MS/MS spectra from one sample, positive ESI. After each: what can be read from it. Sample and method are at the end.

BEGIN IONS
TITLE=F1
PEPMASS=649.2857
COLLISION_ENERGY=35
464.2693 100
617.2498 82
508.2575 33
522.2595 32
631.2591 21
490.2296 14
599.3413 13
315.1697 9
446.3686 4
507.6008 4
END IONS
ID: Formula candidates: C25H51N2O13P2+ 0.11. Eluted at 3039 s.

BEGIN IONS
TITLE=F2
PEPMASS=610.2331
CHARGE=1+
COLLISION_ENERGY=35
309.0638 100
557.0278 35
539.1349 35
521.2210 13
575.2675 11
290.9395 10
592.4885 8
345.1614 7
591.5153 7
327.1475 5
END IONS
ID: Tentative composition C25H40NO16+. This scan alone may not settle the call. Eluted at 3058 s.

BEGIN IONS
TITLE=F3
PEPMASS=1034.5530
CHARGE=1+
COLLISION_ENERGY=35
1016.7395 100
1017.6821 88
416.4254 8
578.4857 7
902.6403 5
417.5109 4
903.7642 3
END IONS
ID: Tentative composition C50H84NO21+. Much of the strong signal is not assigned to this ion. Eluted at 2833 s.

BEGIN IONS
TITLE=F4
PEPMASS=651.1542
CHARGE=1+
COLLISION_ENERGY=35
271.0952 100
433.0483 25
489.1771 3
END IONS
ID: Tentative composition C29H31O17+. This scan alone may not settle the call. Eluted at 2810 s.

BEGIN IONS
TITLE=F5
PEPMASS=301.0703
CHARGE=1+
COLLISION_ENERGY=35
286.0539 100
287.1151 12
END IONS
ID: Tentative composition C16H13O6+. Much of the strong signal is not assigned to this ion. Eluted at 2940 s.

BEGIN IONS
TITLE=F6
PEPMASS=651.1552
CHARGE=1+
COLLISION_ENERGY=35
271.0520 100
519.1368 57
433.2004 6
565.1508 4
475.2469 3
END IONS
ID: Formula candidates: C27H32NaO17+ 0.12. Eluted at 2945 s.

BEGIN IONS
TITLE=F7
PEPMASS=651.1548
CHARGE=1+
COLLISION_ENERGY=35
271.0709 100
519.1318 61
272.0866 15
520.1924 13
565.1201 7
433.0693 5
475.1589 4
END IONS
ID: Formula candidates: C37H26F3N2O4S+ 0.23. Eluted at 2973 s.

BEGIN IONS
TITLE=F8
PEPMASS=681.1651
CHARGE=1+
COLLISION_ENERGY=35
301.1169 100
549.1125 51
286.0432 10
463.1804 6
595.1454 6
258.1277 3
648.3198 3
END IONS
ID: Formula candidates: C24H34N4O17P+ 0.16. Eluted at 2991 s.

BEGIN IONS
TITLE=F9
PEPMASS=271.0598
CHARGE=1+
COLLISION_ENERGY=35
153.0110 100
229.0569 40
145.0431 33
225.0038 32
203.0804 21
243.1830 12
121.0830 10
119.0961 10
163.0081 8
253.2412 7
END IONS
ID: Tentative composition C15H11O5+. This scan alone may not settle the call. Much of the strong signal is not assigned to this ion. Eluted at 2861 s.

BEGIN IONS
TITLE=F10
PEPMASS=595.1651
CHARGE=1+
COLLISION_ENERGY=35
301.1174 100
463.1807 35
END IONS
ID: Tentative composition C27H31O15+. This scan alone may not settle the call. Much of the strong signal is not assigned to this ion. Eluted at 2820 s.

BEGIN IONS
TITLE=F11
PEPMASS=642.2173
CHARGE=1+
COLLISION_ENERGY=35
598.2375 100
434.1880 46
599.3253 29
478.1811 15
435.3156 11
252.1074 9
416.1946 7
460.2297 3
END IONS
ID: Formula candidates: C29H38N3NaO10P+ 0.30. Eluted at 2933 s.

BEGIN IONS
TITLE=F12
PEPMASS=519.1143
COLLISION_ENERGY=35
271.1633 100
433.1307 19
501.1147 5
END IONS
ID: Tentative composition C24H23O13+. This scan alone may not settle the call. Much of the strong signal is not assigned to this ion. The spectrum may be mixed. Eluted at 2871 s.

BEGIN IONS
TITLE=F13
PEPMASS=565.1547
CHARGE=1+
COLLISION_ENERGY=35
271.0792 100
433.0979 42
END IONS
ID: Tentative composition C26H29O14+. This scan alone may not settle the call. Eluted at 2816 s.

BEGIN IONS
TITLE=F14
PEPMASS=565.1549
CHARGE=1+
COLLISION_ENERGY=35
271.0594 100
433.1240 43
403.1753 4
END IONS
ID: Tentative composition C26H29O14+. Eluted at 2847 s.
Ranked candidates: Apiin, O=c1cc(-c2ccc(O)cc2)oc2cc(OC3OC(CO)C(O)C(O)C3OC3OCC(O)(CO)C3O)cc(O)c12 as [M+H]+ 0.30 | Pelargonidin 3-lathyroside, OCC1OC(Oc2cc3c(O)cc(O)cc3[o+]c2-c2ccc(O)cc2)C(OC2OCC(O)C(O)C2O)C(O)C1O as [M]+ 0.07 | O=c1cc(-c2ccc(O)cc2)oc2cc(OC3OC(CO)C(OC4OCC(O)(CO)C4O)C(O)C3O)cc(O)c12 as [M+H]+ 0.03 | O=c1cc(-c2ccc(OC3OC(CO)C(OC4OC(CO)C(O)C4O)C(O)C3O)cc2)oc2cc(O)cc(O)c12 as [M+H]+ 0.03 | none of these 0.57

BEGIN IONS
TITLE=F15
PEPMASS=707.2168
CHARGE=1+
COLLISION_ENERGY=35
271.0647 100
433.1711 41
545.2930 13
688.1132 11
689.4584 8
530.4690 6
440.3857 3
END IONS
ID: Tentative composition C33H39O17+. This scan alone may not settle the call. Eluted at 3020 s.

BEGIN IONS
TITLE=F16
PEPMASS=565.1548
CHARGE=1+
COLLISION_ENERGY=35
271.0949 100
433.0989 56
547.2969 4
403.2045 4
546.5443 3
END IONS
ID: Tentative composition C26H29O14+. This scan alone may not settle the call. Eluted at 2967 s.

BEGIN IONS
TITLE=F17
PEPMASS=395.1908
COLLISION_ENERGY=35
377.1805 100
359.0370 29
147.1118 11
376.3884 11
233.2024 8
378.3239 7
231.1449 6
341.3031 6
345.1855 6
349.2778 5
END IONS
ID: Losses from the precursor: H2O to 377.1805. Formula candidates: C18H27N4O6+ 0.09. The spectrum may be mixed. Eluted at 2824 s.

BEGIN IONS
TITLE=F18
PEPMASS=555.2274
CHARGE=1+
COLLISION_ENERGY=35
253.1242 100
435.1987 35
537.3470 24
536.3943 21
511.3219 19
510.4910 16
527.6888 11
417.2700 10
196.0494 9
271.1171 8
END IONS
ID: Formula candidates: C31H34F3N2O2S+ 0.30. Eluted at 3011 s.

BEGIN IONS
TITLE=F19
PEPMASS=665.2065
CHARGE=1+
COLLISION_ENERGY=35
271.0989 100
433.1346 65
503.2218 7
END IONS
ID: Tentative composition C31H37O16+. This scan alone may not settle the call. Eluted at 2964 s.

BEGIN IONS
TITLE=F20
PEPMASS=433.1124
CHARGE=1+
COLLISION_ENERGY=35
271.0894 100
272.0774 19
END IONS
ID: Tentative composition C21H21O10+. May be an in-source fragment. Much of the strong signal is not assigned to this ion. Eluted at 2831 s.

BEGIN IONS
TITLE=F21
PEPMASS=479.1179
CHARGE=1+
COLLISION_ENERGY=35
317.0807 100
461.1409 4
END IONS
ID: Tentative composition C22H23O12+. Eluted at 2824 s.

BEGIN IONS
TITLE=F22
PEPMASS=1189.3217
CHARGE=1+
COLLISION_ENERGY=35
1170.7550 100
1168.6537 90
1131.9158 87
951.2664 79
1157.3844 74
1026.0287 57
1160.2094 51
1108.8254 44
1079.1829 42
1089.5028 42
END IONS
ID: Tentative composition C54H61O30+. This scan alone may not settle the call. Much of the strong signal is not assigned to this ion. Eluted at 2796 s.

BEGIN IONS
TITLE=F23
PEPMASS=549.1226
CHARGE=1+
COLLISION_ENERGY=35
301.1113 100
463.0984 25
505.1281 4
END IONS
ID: Tentative composition C25H25O14+. This scan alone may not settle the call. Eluted at 3058 s.

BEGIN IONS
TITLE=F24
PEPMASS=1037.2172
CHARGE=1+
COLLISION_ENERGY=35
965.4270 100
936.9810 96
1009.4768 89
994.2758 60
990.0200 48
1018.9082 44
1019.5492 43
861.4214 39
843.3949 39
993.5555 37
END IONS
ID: Tentative composition C48H45O26+. This scan alone may not settle the call. Much of the strong signal is not assigned to this ion. Eluted at 2994 s.

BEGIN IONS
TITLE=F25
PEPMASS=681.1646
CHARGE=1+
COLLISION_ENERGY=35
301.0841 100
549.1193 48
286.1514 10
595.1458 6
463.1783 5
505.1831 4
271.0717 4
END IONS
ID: Formula candidates: C24H34N4O17P+ 0.09. Eluted at 3061 s.

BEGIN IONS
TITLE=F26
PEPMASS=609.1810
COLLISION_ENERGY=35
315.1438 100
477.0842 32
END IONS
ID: Tentative composition C28H33O15+. This scan alone may not settle the call. Eluted at 2987 s.

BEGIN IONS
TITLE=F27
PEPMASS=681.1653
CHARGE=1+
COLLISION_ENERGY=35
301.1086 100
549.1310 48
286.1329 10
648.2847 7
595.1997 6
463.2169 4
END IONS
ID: Tentative composition C30H33O18+. This scan alone may not settle the call. Eluted at 2957 s.

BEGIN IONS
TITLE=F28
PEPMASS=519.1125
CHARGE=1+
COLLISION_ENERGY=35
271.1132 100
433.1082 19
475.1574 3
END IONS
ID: Tentative composition C24H23O13+. This scan alone may not settle the call. Eluted at 3017 s.

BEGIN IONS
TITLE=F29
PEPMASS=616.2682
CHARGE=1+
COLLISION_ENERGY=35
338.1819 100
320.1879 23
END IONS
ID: Formula candidates: C31H42N3O8S+ 0.23. Eluted at 2809 s.

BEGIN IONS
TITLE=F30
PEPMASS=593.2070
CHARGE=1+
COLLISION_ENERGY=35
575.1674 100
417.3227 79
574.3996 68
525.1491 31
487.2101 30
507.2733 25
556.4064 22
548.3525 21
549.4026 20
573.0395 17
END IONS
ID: Tentative composition C25H37O16+. This ion alone may not settle the call. Much of the strong signal is not assigned to this ion. Eluted at 3056 s.

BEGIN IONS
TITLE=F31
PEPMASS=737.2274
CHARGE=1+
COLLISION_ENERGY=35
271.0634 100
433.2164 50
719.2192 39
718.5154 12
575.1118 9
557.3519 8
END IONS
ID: Losses from the precursor: H2O to 719.2192. Formula candidates: C33H38N4NaO14+ 0.27. Eluted at 2813 s.

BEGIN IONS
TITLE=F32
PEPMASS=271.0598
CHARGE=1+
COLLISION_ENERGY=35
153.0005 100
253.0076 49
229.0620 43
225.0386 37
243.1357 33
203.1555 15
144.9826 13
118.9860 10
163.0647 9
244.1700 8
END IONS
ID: Tentative composition C15H11O5+. May be an in-source fragment. Much of the strong signal is not assigned to this ion. Eluted at 2813 s.

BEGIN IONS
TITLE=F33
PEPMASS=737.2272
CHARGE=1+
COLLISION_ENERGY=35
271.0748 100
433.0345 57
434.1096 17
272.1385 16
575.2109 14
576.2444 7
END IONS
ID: Formula candidates: C33H38N4NaO14+ 0.10. Eluted at 2838 s.

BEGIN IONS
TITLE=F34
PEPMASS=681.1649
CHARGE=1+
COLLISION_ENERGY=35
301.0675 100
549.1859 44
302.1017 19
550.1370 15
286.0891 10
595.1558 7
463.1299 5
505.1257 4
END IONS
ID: Formula candidates: C24H34N4O17P+ 0.15. Eluted at 2893 s.

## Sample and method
Listed for the study as a whole: Petroselinum crispum, blank sample
MS platform: LTQ-FT (Thermo Fisher Scientific)
This injection: tissue: shoot; treatment: cultivation shelf grown; organism: Petroselinum crispum; cultivar: Paramount
Title: LC-MS analysis of parsley
